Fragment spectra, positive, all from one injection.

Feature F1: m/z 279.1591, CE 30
[149.0236:100(C8H5O3+) 150.0269:8 57.0708:7(C4H9+) 135.9456:6 153.9562:5 179.0005:4 209.0811:3 160.9897:2 167.0339:2]
What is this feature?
[M+H]+ of C16H22O4; a weak lead is Dibutyl phthalate, CCCCOC(=O)c1ccccc1C(=O)OCCCC or something close to it. Likely class: Benzene and substituted derivatives. (p = 0.54). Retention time: 30.7 min.
Ranked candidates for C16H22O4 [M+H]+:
  Dibutyl phthalate, CCCCOC(=O)c1ccccc1C(=O)OCCCC: 0.54
  Diisobutyl phthalate, CC(C)COC(=O)c1ccccc1C(=O)OCC(C)C: 0.11
  not listed: 0.35

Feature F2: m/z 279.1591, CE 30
[149.0236:100(C8H5O3+) 150.0269:9 57.0708:7(C4H9+) 135.9457:6 153.9563:5 179.0004:4 209.0814:3 160.9897:2 191.0706:2 167.0344:2]
Identity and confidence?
[M+H]+ of C16H22O4; a weak lead is Dibutyl phthalate, CCCCOC(=O)c1ccccc1C(=O)OCCCC or something close to it. (p = 0.54). Retention time: 31.0 min.
Ranked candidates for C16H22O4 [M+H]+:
  Dibutyl phthalate, CCCCOC(=O)c1ccccc1C(=O)OCCCC: 0.54
  Diisobutyl phthalate, CC(C)COC(=O)c1ccccc1C(=O)OCC(C)C: 0.11
  not listed: 0.35

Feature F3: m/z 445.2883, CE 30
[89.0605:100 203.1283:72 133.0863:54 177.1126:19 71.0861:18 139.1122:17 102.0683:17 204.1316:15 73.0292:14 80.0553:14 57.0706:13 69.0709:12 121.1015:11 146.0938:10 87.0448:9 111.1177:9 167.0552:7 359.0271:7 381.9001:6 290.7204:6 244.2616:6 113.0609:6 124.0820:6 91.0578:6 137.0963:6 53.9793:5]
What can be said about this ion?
Unassigned. Retention time: 30.7 min.

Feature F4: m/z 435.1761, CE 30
[93.0555:100(C3H9O3+) 75.0448:58(C3H7O2+) 132.0447:43(C8H6NO+) 57.0343:36(C3H5O+) 97.0653:24(C6H9O+) 99.0444:17(C5H7O2+) 106.0660:17(C7H8N+) 269.0924:15(C15H13N2O3+) 343.1302:13(C18H19N2O5+ loss of C3H8O3) 248.8934:12 321.9731:12 157.0862:10(C8H13O3+) 60.0205:7 52.9499:7]
What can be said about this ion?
Tentative composition C21H27N2O8+. (p = 0.63). Retention time: 30.8 min.
Ranked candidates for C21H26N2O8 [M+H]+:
  O=C(Nc1ccc(Cc2ccc(NC(=O)OCC(O)CO)cc2)cc1)OCC(O)CO (in silico): 0.18
  not listed: 0.82

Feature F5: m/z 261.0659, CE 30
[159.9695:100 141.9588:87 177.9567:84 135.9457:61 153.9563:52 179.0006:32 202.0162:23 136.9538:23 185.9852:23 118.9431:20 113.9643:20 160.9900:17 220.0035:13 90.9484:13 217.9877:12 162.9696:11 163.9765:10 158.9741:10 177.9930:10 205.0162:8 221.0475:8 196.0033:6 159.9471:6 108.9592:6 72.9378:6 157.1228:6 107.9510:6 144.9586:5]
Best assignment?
Reads as iron adduct ion (FeC9H19NO4+). (p = 0.83). Retention time: 30.8 min.

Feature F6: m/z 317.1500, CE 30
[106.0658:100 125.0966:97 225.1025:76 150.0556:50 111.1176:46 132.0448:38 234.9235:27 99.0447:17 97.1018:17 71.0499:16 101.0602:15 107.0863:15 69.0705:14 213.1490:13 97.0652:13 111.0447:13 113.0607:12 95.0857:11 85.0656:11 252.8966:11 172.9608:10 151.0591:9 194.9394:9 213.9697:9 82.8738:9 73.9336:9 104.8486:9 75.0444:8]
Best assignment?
Tentative formulas, best first: C17H21N2O4+, score 0.57. The first would be C17H20N2O4 as [M+H]+. If C17H21N2O4+: assigned ions: 225.1025 C14H13N2O+, 150.0556 C8H8NO2+, 132.0448 C8H6NO+, 125.0966 C8H13O+, 113.0607 C6H9O2+, 111.1176 C8H15+, 111.0447 C6H7O2+, 107.0863 C8H11+, 106.0658 C7H8N+, 101.0602 C5H9O2+, 99.0447 C5H7O2+, 97.1018 C7H13+, 97.0652 C6H9O+, 95.0857 C7H11+, 85.0656 C5H9O+, 75.0444 C3H7O2+, 71.0499 C4H7O+, 69.0705 C5H9+. Retention time: 31.1 min.

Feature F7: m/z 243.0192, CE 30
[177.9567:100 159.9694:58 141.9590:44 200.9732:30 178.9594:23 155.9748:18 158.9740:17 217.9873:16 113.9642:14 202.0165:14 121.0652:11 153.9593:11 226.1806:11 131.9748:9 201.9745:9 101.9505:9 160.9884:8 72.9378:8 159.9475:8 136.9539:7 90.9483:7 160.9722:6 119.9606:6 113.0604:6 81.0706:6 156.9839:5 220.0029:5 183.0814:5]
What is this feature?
Reads as inorganic or metal-containing ion. (p = 0.80). Retention time: 31.1 min.

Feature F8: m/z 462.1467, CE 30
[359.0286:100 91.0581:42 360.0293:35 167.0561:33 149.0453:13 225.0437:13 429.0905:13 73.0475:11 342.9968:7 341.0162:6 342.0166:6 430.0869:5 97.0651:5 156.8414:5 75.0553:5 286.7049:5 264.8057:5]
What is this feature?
Reads as siloxane background ion. (p = 0.95). Retention time: 30.7 min.

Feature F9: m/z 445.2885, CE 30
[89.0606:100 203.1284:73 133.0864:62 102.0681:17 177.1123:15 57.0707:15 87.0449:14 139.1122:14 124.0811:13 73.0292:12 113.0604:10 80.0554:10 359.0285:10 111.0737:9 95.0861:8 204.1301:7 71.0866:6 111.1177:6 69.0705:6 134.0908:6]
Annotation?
No confident match or formula. Retention time: 31.0 min.

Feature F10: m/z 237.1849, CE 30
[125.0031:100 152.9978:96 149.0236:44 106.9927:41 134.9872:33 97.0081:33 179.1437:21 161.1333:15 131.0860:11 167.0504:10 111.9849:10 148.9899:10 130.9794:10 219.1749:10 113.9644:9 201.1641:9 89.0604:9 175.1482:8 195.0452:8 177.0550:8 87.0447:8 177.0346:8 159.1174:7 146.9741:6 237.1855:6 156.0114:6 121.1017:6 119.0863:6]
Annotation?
The ion is C15H25O2+. This scan alone may not settle the call. Much of the strong signal is not assigned to this ion. The spectrum may be mixed. Retention time: 30.9 min.

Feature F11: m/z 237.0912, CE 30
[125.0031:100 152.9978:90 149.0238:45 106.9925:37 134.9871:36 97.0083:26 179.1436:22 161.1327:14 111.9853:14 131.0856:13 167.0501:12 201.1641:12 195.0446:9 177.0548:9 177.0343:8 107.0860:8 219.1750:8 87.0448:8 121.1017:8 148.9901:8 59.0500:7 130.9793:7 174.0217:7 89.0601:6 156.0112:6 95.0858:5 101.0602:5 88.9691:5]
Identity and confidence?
No annotation. The spectrum may be mixed. Retention time: 30.8 min.

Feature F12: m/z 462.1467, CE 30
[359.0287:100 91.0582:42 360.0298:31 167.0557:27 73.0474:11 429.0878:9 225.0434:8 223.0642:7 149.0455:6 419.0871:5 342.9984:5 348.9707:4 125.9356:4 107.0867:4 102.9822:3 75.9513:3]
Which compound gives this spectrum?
Reads as siloxane background ion. (p = 0.95). Retention time: 31.0 min.

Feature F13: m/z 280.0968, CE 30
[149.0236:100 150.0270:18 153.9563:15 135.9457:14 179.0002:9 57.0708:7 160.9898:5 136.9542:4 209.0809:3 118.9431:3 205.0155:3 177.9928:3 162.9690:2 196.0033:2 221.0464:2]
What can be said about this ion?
Tentative formulas, best first: C17H14NO3+, score 0.09. The spectrum may be mixed. Retention time: 31.0 min.

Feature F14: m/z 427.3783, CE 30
[203.1284:100(C10H19O4+) 139.1125:50(C9H15O+) 57.0708:30(C4H9+) 71.0863:26(C5H11+) 407.2790:24 259.9048:23 243.2777:23 204.1306:22 180.1616:22 329.3930:21 97.0647:21(C6H9O+) 112.1141:21 95.0862:20(C7H11+) 301.7111:20]
Annotation?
C26H51O4+; most likely C26H50O4 as [M+H]+. No structure assigned. (p = 0.79). Retention time: 30.7 min.
Ranked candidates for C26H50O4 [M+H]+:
  Dioctyl sebacate, CCCCCCCCOC(=O)CCCCCCCCC(=O)OCCCCCCCC: 0.32
  bis(6-methylheptyl) decanedioate, CC(C)CCCCCOC(=O)CCCCCCCCC(=O)OCCCCCC(C)C: 0.05
  CCCCCCCCOC(=O)CCCCCCCCC(=O)OCC(CCC)CCC: 0.05
  10-O-octan-2-yl 1-O-octyl decanedioate, CCCCCCCCOC(=O)CCCCCCCCC(=O)OC(C)CCCCCC: 0.04
  not listed: 0.54

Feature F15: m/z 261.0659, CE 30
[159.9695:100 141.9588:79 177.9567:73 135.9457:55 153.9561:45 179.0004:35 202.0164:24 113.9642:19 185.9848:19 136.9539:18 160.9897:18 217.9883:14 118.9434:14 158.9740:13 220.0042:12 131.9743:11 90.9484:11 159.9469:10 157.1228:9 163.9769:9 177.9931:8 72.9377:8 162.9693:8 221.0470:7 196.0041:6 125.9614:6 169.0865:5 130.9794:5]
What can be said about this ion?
Reads as iron adduct ion (FeC9H19NO4+). (p = 0.83). Retention time: 31.1 min.

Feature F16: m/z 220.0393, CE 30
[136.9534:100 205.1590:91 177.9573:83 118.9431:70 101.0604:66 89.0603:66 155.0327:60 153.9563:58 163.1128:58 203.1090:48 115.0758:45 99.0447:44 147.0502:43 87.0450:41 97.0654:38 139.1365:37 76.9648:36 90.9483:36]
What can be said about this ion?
Reads as iron adduct ion (FeC7H16O4+). This scan alone may not settle the call. (p = 0.71). Retention time: 30.8 min.

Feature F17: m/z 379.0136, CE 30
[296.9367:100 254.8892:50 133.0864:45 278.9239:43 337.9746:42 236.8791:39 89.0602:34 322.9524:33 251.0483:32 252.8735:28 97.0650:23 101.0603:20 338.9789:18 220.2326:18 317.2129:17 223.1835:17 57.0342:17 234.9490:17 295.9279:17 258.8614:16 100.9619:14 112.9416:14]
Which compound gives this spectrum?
Reads as inorganic or metal-containing ion. (p = 0.80). Retention time: 30.8 min.

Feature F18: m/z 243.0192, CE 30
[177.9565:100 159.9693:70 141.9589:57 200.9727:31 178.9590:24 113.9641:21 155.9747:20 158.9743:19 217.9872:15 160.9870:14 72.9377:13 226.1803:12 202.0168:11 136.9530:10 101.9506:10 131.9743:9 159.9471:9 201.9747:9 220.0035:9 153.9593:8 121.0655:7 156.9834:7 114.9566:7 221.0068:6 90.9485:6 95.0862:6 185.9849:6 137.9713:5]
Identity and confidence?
Reads as inorganic or metal-containing ion. (p = 0.80). Retention time: 30.8 min.

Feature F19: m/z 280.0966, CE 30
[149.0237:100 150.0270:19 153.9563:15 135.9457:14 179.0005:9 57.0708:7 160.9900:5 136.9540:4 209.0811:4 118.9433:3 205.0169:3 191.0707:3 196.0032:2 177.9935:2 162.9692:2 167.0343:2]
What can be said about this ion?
Tentative formulas, best first: C17H14NO3+, score 0.58. The first would be C17H13NO3 as [M+H]+. Retention time: 30.7 min.

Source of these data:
Source given for the study: Reticulitermes speratus
Mass spectrometer: Q Exactive
Run details: isolate: KF_MT552; tissue: King food; organism: Reticulitermes speratus
